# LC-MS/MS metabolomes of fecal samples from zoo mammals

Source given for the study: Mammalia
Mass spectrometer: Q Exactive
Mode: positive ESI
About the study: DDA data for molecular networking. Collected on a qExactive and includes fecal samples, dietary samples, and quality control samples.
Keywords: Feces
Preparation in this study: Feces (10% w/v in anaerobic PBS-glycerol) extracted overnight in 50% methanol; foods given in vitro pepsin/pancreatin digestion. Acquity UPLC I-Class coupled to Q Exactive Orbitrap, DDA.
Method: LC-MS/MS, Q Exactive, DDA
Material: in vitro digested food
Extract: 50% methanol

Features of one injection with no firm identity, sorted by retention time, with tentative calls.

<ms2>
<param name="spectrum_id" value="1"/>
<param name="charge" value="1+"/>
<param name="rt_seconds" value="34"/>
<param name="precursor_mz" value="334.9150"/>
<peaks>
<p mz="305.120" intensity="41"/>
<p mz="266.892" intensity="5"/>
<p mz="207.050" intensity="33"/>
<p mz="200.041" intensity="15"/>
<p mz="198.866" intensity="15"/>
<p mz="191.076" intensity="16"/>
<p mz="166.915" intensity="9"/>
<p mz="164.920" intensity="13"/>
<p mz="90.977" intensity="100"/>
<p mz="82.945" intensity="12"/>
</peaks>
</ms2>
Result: Likely inorganic or metal-containing ion. This scan alone may not settle the call. Estimated probability 0.78.

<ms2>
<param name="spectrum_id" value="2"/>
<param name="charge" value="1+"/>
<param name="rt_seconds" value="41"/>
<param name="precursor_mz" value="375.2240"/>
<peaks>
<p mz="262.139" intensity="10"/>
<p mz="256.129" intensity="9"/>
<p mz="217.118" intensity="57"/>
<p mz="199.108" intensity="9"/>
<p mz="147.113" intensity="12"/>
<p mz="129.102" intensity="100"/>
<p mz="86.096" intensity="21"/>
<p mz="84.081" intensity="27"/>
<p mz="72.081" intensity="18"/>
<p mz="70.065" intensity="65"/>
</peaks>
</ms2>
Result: Fragment formulas: 129.102 C6H13N2O+, 70.065 C4H8N+. [M+H]+ of C16H30N4O6; a weak lead is Asp-Lys-Leu, CC(C)CC(NC(=O)C(CCCCN)NC(=O)C(N)CC(=O)O)C(=O)O or something close to it. Likely class: Polypeptides. Estimated probability 0.51.

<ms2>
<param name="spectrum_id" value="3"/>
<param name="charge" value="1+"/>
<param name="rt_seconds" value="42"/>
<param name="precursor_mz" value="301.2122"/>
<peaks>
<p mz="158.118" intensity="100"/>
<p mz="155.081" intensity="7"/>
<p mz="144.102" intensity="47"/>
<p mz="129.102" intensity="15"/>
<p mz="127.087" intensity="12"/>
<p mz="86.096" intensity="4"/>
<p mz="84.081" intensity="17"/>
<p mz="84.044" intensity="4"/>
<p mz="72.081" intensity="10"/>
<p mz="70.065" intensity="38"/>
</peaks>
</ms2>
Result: Assigned ions: 158.118 C8H16NO2+, 144.102 C7H14NO2+, 84.081 C5H10N+, 70.065 C4H8N+. Likely formula C15H28N2O4 ([M+H]+, ion C15H29N2O4+). Estimated probability 0.78.
